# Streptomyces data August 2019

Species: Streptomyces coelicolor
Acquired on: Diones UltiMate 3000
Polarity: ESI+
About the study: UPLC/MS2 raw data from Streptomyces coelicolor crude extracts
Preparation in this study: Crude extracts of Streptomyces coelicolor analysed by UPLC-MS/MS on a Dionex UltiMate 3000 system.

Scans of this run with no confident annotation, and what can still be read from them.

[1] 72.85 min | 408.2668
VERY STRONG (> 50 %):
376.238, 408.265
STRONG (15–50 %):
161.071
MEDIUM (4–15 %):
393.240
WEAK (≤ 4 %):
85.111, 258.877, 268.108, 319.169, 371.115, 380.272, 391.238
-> Ion C25H34N3O2+, likely [M+H]+ of C25H33N3O2; structure open. A better scan would help confirm this.
Ranked candidates for C25H33N3O2 [M+H]+: Premarineosin A, COC1=CC(c2ccc[nH]2)=NC12OC(C)CC1CCCCCCCc3ccc([nH]3)C12 (0.27) | COC1=CC(c2ccc[nH]2)=NC1=Cc1ccc(CCCCCCCCCC(C)=O)[nH]1 (0.05) | something else (0.68)
Peaks: 408.265 C25H34N3O2+ precursor | 393.240 C24H31N3O2+• | 376.238 C24H30N3O+ (loss of CH4O) | 319.169 C22H23O2+ (loss of C3H11N3) | 161.071 C9H9N2O+

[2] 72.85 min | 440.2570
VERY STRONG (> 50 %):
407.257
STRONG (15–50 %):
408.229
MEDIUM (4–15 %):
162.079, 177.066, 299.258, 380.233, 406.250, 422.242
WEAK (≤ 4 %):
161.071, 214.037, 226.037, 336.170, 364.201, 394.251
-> Losses from the precursor: CH4O to 408.229, C2H4O2 to 380.233.

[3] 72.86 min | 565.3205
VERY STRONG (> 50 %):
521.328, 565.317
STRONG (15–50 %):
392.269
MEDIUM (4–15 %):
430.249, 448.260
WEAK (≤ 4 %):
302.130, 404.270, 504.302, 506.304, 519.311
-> Tentative formulas, best first: C35H41N4O3+ (97% of fragment height). Losses from the precursor: CO2 to 521.328.

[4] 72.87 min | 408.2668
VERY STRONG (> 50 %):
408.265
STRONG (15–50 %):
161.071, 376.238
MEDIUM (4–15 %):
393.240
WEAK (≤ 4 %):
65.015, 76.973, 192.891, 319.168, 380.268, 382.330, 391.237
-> Ion C25H34N3O2+, likely [M+H]+ of C25H33N3O2; structure open. A better scan would help confirm this.
Ranked candidates for C25H33N3O2 [M+H]+: Premarineosin A, COC1=CC(c2ccc[nH]2)=NC12OC(C)CC1CCCCCCCc3ccc([nH]3)C12 (0.27) | COC1=CC(c2ccc[nH]2)=NC1=Cc1ccc(CCCCCCCCCC(C)=O)[nH]1 (0.05) | something else (0.68)
Peaks: 408.265 C25H34N3O2+ precursor | 393.240 C24H31N3O2+• | 391.237 C25H31N2O2+ (loss of NH3) | 376.238 C24H30N3O+ (loss of CH4O) | 161.071 C9H9N2O+

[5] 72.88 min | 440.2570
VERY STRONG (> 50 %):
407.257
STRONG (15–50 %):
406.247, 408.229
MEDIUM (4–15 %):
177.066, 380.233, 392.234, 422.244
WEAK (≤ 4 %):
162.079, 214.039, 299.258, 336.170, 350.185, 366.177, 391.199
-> Losses from the precursor: CH4O to 408.229, C2H4O2 to 380.233.

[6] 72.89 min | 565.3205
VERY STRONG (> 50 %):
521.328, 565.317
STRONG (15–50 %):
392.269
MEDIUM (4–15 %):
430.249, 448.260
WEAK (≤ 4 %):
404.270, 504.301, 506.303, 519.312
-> Tentative formulas, best first: C35H41N4O3+ (97% of fragment height). Losses from the precursor: CO2 to 521.328.

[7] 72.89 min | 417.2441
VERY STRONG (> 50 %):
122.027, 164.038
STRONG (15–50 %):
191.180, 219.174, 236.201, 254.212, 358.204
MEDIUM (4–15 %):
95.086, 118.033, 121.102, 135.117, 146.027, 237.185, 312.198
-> Tentative formulas, best first: C20H37N2O5S+ (100% of fragment height). Fragments with one fitting formula: 135.117 C10H15+, 121.102 C9H13+, 95.086 C7H11+.

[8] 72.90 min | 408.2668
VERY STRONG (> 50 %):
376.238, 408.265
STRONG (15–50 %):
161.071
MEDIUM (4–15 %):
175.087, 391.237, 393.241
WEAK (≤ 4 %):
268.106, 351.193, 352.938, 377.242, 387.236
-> Ion C25H34N3O2+, likely [M+H]+ of C25H33N3O2; structure open. A better scan would help confirm this.
Ranked candidates for C25H33N3O2 [M+H]+: Premarineosin A, COC1=CC(c2ccc[nH]2)=NC12OC(C)CC1CCCCCCCc3ccc([nH]3)C12 (0.27) | COC1=CC(c2ccc[nH]2)=NC1=Cc1ccc(CCCCCCCCCC(C)=O)[nH]1 (0.05) | something else (0.68)
Peaks: 408.265 C25H34N3O2+ precursor | 393.241 C24H31N3O2+• | 391.237 C25H31N2O2+ (loss of NH3) | 376.238 C24H30N3O+ (loss of CH4O) | 175.087 C10H11N2O+ | 161.071 C9H9N2O+

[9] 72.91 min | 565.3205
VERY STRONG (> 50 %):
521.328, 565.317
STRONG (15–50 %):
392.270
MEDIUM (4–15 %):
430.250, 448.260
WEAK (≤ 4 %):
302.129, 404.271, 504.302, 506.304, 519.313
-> Tentative formulas, best first: C35H41N4O3+ (97% of fragment height). Losses from the precursor: CO2 to 521.328.

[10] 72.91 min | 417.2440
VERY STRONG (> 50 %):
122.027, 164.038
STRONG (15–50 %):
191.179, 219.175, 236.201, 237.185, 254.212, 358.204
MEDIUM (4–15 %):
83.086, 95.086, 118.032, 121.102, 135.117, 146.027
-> Tentative formulas, best first: C20H37N2O5S+ (100% of fragment height). Fragments with one fitting formula: 135.117 C10H15+, 121.102 C9H13+, 95.086 C7H11+, 83.086 C6H11+.

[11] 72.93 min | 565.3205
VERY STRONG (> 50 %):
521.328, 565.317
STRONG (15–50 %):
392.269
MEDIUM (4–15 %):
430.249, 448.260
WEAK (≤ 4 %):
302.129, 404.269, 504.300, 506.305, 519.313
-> Tentative formulas, best first: C35H41N4O3+ (97% of fragment height). Losses from the precursor: CO2 to 521.328.

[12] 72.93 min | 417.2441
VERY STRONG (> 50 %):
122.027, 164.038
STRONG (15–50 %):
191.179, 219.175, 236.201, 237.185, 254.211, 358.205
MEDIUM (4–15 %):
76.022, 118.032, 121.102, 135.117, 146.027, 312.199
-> Tentative formulas, best first: C20H37N2O5S+ (100% of fragment height). Fragments with one fitting formula: 135.117 C10H15+, 121.102 C9H13+.

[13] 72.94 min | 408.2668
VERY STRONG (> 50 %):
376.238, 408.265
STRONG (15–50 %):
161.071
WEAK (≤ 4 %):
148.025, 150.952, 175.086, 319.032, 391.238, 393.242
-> Ion C25H34N3O2+, likely [M+H]+ of C25H33N3O2; structure open. A better scan would help confirm this.
Ranked candidates for C25H33N3O2 [M+H]+: Premarineosin A, COC1=CC(c2ccc[nH]2)=NC12OC(C)CC1CCCCCCCc3ccc([nH]3)C12 (0.27) | COC1=CC(c2ccc[nH]2)=NC1=Cc1ccc(CCCCCCCCCC(C)=O)[nH]1 (0.05) | something else (0.68)
Peaks: 408.265 C25H34N3O2+ precursor | 391.238 C25H31N2O2+ (loss of NH3) | 376.238 C24H30N3O+ (loss of CH4O) | 175.086 C10H11N2O+ | 161.071 C9H9N2O+

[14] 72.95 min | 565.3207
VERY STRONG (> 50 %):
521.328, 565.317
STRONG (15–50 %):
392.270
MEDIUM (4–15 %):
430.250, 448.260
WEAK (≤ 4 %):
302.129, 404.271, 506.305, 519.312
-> Tentative formulas, best first: C35H41N4O3+ (100% of fragment height). Losses from the precursor: CO2 to 521.328.

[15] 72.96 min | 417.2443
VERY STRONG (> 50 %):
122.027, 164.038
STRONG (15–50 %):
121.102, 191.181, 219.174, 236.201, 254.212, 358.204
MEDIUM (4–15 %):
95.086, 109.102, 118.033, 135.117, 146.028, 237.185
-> Tentative formulas, best first: C20H37N2O5S+ (100% of fragment height). Fragments with one fitting formula: 135.117 C10H15+, 121.102 C9H13+, 109.102 C8H13+, 95.086 C7H11+.

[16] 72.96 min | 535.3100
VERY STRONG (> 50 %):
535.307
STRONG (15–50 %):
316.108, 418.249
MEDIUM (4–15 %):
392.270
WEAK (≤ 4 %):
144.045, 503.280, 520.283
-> Tentative formulas, best first: C34H39N4O2+ (76% of fragment height).

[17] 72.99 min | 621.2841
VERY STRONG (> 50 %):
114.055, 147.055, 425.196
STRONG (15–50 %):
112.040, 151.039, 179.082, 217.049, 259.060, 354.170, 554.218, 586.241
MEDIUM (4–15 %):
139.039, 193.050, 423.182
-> Fragments with one fitting formula: 139.039 C7H7O3+, 114.055 C5H8NO2+, 112.040 C5H6NO2+.

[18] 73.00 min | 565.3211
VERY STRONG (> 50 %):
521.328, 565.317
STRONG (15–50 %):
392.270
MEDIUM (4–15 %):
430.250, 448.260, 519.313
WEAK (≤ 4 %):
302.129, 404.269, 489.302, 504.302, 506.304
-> Tentative formulas, best first: C35H41N4O3+ (97% of fragment height). Losses from the precursor: CO2 to 521.328.

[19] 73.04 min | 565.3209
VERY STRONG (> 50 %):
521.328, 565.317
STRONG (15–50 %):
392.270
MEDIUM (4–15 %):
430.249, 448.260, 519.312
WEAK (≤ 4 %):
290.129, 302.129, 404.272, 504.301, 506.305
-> Tentative formulas, best first: C35H41N4O3+ (100% of fragment height). Losses from the precursor: CO2 to 521.328.

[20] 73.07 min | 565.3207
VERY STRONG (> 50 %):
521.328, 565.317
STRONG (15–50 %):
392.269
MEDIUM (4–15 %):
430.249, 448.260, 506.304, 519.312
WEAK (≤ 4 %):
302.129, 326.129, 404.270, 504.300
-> Tentative formulas, best first: C35H41N4O3+ (97% of fragment height). Losses from the precursor: CO2 to 521.328.

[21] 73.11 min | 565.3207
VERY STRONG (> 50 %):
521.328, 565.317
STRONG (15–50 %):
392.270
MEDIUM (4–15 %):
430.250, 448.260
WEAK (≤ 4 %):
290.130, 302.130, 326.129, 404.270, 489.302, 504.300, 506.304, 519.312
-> Tentative formulas, best first: C35H41N4O3+ (97% of fragment height). Losses from the precursor: CO2 to 521.328.

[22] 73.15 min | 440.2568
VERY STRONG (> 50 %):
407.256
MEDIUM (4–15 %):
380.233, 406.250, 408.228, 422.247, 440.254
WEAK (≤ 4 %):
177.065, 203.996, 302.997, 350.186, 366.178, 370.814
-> Best ion formula, uncertain: C25H34N3O4+. The call may need more than this one scan.

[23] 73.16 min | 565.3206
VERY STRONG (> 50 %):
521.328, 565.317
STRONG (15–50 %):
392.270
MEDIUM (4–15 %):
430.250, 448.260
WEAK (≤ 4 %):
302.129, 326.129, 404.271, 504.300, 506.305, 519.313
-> Tentative formulas, best first: C35H41N4O3+ (94% of fragment height). Losses from the precursor: CO2 to 521.328.

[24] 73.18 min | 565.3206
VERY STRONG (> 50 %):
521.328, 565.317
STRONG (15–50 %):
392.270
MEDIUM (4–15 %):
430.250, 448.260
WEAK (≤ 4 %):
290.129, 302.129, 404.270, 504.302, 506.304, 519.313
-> Tentative formulas, best first: C35H41N4O3+ (100% of fragment height). Losses from the precursor: CO2 to 521.328.

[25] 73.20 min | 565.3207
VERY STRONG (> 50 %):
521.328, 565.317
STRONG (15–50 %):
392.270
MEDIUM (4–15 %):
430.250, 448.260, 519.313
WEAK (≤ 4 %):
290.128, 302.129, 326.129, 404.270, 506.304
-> Tentative formulas, best first: C35H41N4O3+ (97% of fragment height). Losses from the precursor: CO2 to 521.328.

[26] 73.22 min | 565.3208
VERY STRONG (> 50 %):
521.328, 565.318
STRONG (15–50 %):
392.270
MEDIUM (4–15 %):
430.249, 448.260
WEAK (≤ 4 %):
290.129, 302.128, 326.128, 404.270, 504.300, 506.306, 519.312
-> Tentative formulas, best first: C35H41N4O3+ (97% of fragment height). Losses from the precursor: CO2 to 521.328.

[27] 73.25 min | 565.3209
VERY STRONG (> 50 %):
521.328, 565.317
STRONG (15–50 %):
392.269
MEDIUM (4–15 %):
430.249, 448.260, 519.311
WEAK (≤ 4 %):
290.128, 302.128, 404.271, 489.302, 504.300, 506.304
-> Tentative formulas, best first: C35H41N4O3+ (96% of fragment height). Losses from the precursor: CO2 to 521.328.

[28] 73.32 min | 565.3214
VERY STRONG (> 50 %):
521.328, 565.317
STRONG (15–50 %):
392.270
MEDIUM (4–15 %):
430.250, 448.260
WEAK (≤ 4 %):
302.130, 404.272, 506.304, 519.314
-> Tentative formulas, best first: C35H41N4O3+ (93% of fragment height). Losses from the precursor: CO2 to 521.328.

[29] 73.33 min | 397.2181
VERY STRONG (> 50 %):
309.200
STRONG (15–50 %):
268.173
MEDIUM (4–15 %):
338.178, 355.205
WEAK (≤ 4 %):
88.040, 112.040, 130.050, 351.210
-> Tentative formulas, best first: C20H33N2O4S+ (100% of fragment height). If right, neutral C20H32N2O4S, [M+H]+. Under C20H33N2O4S+: assigned ions: 355.205 C18H31N2O3S+, 338.178 C18H28NO3S+, 309.200 C17H29N2OS+, 268.173 C15H26NOS+. Losses from the precursor: C2H2O to 355.205, C5H7NO3 to 268.173.
